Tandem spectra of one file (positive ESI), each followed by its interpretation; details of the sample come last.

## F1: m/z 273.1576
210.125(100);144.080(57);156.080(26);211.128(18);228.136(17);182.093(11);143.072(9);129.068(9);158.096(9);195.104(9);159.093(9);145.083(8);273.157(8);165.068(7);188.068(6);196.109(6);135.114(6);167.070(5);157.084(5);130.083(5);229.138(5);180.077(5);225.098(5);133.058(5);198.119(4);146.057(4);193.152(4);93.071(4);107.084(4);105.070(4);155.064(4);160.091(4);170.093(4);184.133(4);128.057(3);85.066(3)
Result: Losses from the precursor: CH3NO to 228.136, C3H9NO2 to 182.093. Elutes at 5.0 min.

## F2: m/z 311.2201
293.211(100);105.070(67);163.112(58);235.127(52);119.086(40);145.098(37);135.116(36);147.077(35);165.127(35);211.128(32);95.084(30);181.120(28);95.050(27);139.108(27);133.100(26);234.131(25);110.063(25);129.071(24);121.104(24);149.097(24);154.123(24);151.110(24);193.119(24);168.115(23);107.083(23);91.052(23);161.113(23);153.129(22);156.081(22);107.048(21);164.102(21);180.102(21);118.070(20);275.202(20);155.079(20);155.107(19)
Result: Low-mass fragments fit 105.070 C8H9+, 95.050 C6H7O+. Elutes at 4.9 min.

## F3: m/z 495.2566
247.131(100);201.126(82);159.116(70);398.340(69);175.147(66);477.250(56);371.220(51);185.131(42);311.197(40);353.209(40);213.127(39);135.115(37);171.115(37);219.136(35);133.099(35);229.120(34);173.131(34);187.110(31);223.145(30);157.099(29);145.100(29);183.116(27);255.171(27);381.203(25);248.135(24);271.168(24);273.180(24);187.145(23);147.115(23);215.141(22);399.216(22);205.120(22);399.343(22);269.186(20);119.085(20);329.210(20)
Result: Ranked ion formulas (unconfirmed): C28H40NaO4S+ (score 0.09, explains 84%). Elutes at 5.1 min.

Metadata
The study covers: Homo sapiens, Rattus norvegicus
Instrument: maXis
Preparation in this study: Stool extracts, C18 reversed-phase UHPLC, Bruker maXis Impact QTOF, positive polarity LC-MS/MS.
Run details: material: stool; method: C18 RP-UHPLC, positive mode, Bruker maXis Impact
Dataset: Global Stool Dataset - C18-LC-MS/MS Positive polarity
Keywords: Stool
MassIVE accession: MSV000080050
